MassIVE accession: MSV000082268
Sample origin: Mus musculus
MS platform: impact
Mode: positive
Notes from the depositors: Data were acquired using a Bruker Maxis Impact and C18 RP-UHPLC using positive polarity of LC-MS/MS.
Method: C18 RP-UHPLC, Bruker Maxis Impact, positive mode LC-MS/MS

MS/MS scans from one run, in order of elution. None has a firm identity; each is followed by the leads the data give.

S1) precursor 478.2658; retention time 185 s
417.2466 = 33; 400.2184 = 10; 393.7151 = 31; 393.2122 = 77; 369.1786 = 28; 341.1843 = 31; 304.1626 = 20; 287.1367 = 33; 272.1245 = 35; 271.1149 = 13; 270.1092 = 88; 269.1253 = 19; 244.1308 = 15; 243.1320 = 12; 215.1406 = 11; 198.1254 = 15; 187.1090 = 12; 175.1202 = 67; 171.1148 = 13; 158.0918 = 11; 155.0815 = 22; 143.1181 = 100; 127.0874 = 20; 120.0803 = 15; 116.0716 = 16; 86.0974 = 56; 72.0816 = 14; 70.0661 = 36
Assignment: C21H37N5NaO6+; most likely C21H37N5O6 as [M+Na]+. No structure assigned. This ion alone may not settle the call. Estimated probability 0.71.
Assigned peaks: 417.2466 C20H34N4NaO4+; 400.2184 C15H31N5NaO6+; 155.0815 C7H11N2O2+; 143.1181 C7H15N2O+; 127.0874 C6H11N2O+; 116.0716 C5H10NO2+; 86.0974 C5H12N+; 72.0816 C4H10N+; 70.0661 C4H8N+

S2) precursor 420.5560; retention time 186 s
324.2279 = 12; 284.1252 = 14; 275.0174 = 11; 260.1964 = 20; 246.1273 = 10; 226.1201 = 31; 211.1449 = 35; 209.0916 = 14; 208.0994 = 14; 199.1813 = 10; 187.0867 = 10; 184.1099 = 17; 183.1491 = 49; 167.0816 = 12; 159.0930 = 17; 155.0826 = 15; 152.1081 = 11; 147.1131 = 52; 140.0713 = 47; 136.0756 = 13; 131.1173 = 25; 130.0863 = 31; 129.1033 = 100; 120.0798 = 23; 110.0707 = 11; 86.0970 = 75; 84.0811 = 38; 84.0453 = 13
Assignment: By mass alone: 86.0970 C5H12N+, 84.0811 C5H10N+, 84.0453 C4H6NO+. Commonly read as 86.0970 (leucine or isoleucine immonium), 84.0811 (lysine or pipecolate immonium), though other structures fit.

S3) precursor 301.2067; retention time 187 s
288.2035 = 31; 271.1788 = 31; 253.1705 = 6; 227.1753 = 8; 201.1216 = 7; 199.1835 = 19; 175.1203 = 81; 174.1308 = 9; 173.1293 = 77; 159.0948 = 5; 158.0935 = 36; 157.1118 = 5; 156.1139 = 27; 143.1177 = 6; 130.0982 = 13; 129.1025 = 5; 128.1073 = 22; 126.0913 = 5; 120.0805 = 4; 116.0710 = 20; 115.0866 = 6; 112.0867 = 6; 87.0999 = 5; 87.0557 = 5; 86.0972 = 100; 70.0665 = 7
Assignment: By mass alone: 115.0866 C5H11N2O+, 86.0972 C5H12N+, 70.0665 C4H8N+. Commonly read as 86.0972 (leucine or isoleucine immonium), though other structures fit.

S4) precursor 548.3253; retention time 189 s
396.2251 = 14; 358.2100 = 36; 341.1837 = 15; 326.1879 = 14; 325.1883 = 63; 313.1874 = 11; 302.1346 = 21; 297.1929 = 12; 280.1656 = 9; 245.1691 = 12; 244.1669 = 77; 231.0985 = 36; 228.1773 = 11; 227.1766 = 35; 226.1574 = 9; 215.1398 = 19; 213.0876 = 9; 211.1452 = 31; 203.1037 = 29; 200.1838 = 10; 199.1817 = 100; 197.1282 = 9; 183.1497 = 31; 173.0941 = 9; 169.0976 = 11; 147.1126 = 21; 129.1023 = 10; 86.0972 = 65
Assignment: By mass alone: 147.1126 C6H15N2O2+, 86.0972 C5H12N+. Commonly read as 86.0972 (leucine or isoleucine immonium), though other structures fit.

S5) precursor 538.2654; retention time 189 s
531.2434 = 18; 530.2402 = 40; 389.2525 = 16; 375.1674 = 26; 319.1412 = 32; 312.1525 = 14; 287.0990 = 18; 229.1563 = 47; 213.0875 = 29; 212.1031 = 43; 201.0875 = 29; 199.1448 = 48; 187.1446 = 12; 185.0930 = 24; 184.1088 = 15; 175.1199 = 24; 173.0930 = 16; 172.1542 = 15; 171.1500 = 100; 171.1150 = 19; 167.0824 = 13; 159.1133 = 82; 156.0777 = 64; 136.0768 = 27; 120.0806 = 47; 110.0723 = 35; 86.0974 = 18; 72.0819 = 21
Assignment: By mass alone: 86.0974 C5H12N+, 72.0819 C4H10N+. Commonly read as 86.0974 (leucine or isoleucine immonium), though other structures fit.

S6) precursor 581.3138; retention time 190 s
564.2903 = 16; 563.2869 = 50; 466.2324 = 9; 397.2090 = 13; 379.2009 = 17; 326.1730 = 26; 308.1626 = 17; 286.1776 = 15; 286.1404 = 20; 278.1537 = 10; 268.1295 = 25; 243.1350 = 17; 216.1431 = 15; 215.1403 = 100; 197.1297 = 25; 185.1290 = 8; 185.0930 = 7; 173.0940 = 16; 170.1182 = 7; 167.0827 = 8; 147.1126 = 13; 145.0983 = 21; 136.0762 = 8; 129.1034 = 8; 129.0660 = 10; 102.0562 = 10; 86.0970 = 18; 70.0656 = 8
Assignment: By mass alone: 147.1126 C6H15N2O2+, 102.0562 C4H8NO2+, 86.0970 C5H12N+, 70.0656 C4H8N+. Commonly read as 86.0970 (leucine or isoleucine immonium), though other structures fit.

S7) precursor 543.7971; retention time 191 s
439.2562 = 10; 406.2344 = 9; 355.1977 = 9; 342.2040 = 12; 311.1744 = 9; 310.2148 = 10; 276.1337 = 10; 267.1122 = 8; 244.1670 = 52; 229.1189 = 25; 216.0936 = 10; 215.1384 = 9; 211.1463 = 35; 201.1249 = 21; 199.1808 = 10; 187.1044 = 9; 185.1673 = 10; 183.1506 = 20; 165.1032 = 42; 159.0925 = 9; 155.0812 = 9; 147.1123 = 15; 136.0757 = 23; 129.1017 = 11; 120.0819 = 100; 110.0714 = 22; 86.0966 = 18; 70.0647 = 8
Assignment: By mass alone: 147.1123 C6H15N2O2+, 86.0966 C5H12N+, 70.0647 C4H8N+. Commonly read as 86.0966 (leucine or isoleucine immonium), though other structures fit.

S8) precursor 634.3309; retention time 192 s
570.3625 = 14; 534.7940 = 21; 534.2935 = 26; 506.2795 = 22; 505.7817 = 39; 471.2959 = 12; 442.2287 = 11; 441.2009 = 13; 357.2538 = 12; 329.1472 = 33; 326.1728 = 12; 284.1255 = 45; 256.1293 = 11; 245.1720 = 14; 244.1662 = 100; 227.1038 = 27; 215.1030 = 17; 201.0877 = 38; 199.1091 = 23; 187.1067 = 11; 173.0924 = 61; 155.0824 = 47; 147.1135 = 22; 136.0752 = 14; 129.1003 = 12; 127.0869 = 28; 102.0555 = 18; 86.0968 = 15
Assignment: By mass alone: 102.0555 C4H8NO2+, 86.0968 C5H12N+.

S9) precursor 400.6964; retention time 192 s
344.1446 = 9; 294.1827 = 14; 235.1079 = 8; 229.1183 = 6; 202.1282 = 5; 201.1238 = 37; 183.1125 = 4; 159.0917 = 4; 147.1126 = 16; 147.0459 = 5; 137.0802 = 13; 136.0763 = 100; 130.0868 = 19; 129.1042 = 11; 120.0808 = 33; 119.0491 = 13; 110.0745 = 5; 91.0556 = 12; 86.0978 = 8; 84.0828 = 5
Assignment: By mass alone: 147.1126 C6H15N2O2+, 91.0556 C7H7+, 86.0978 C5H12N+.

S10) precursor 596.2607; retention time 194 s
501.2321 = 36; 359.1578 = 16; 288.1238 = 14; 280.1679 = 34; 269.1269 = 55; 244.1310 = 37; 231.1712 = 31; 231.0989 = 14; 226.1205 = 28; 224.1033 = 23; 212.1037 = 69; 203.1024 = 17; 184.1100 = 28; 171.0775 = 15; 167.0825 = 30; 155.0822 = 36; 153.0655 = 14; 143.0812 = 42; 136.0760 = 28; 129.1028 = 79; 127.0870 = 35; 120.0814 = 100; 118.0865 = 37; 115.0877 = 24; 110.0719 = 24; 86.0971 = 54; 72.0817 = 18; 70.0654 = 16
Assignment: By mass alone: 118.0865 C5H12NO2+, 115.0877 C5H11N2O+, 86.0971 C5H12N+, 72.0817 C4H10N+, 70.0654 C4H8N+. Commonly read as 86.0971 (leucine or isoleucine immonium), 70.0654 (proline immonium), though other structures fit.

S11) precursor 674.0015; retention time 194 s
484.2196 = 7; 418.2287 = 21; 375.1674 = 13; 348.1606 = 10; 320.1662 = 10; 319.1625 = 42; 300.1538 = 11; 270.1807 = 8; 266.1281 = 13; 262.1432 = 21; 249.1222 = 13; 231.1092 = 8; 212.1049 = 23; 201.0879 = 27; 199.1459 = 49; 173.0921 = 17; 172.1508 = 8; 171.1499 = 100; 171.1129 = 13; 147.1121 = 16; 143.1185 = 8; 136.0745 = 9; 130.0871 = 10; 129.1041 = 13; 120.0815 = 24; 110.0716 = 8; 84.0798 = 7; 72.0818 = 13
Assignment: By mass alone: 147.1121 C6H15N2O2+, 84.0798 C5H10N+, 72.0818 C4H10N+.

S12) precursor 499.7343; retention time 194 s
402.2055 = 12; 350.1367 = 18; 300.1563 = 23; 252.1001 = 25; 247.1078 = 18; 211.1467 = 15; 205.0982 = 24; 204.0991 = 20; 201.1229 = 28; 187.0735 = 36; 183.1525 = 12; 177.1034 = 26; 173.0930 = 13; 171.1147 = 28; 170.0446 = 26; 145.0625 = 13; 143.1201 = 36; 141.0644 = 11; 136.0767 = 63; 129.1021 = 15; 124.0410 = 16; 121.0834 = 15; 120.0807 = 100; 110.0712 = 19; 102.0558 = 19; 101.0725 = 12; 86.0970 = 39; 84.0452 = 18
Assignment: By mass alone: 143.1201 C7H15N2O+, 124.0410 C6H6NO2+, 102.0558 C4H8NO2+, 101.0725 C4H9N2O+, 86.0970 C5H12N+, 84.0452 C4H6NO+. Commonly read as 86.0970 (leucine or isoleucine immonium), 84.0452 (glutamate or glutamine fragment), though other structures fit.

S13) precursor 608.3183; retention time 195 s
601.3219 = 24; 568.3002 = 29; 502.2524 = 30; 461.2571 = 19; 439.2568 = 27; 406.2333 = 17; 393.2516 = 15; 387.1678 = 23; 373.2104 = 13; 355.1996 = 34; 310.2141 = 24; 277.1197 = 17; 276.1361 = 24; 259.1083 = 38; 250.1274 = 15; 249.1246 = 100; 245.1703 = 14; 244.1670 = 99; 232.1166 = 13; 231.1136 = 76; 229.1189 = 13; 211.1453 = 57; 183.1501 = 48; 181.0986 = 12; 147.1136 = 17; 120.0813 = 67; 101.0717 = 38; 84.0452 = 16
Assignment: By mass alone: 101.0717 C4H9N2O+, 84.0452 C4H6NO+. Commonly read as 84.0452 (glutamate or glutamine fragment), though other structures fit.

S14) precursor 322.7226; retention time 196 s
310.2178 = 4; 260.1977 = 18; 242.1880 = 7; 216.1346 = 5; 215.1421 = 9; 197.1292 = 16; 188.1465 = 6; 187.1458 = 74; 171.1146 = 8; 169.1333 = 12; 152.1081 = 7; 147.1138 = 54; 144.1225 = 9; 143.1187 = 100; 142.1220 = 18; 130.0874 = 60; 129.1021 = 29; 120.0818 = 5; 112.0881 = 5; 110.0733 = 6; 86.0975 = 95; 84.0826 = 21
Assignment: By mass alone: 86.0975 C5H12N+, 84.0826 C5H10N+. Commonly read as 86.0975 (leucine or isoleucine immonium), 84.0826 (lysine or pipecolate immonium), though other structures fit.

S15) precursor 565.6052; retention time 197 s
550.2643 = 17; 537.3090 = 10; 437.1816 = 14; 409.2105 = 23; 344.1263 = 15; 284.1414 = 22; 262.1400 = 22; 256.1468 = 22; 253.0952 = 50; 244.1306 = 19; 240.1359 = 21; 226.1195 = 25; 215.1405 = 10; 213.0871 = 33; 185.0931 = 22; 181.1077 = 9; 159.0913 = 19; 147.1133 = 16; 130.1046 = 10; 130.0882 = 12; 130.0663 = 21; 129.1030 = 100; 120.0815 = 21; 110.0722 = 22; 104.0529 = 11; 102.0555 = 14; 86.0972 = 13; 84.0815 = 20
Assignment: By mass alone: 130.0882 C6H12NO2+, 130.0663 C9H8N+, 102.0555 C4H8NO2+, 86.0972 C5H12N+, 84.0815 C5H10N+. Commonly read as 130.0663 (indole methylene), 84.0815 (lysine or pipecolate immonium), though other structures fit.

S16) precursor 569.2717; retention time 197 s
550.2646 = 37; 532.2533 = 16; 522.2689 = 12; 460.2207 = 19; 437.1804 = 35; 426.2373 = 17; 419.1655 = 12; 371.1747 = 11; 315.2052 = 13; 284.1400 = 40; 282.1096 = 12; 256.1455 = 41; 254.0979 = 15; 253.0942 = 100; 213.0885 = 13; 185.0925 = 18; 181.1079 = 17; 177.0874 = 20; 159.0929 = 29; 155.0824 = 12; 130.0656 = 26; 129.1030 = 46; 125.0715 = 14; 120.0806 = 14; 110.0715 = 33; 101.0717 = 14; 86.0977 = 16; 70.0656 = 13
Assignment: By mass alone: 101.0717 C4H9N2O+, 86.0977 C5H12N+, 70.0656 C4H8N+. Commonly read as 86.0977 (leucine or isoleucine immonium), though other structures fit.

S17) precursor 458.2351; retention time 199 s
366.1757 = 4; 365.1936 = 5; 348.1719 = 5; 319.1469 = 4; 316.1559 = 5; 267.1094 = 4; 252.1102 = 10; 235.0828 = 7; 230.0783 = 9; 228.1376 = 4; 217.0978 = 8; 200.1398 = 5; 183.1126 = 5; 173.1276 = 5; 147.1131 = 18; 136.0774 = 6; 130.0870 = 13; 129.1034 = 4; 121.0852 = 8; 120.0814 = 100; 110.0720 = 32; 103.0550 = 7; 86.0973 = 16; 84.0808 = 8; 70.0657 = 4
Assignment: By mass alone: 136.0774 C8H10NO+, 103.0550 C8H7+, 86.0973 C5H12N+, 84.0808 C5H10N+. Commonly read as 86.0973 (leucine or isoleucine immonium), though other structures fit.

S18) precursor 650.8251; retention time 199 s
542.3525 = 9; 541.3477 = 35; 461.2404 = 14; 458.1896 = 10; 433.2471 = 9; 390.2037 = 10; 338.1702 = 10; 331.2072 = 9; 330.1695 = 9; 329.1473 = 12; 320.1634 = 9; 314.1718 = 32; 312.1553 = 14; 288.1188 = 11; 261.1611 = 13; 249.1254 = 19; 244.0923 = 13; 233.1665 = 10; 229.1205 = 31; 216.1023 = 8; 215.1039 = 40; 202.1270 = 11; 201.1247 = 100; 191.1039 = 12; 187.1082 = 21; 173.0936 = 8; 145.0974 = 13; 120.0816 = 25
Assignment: No confident match or formula.

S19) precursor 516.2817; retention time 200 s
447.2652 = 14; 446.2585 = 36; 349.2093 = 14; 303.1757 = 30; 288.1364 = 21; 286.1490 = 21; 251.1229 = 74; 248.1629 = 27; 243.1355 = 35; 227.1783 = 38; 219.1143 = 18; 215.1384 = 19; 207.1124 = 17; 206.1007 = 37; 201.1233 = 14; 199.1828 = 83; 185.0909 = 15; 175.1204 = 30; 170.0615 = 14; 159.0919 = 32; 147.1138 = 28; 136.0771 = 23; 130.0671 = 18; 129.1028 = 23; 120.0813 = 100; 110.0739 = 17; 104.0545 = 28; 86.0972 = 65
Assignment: By mass alone: 86.0972 C5H12N+. Commonly read as 86.0972 (leucine or isoleucine immonium), though other structures fit.
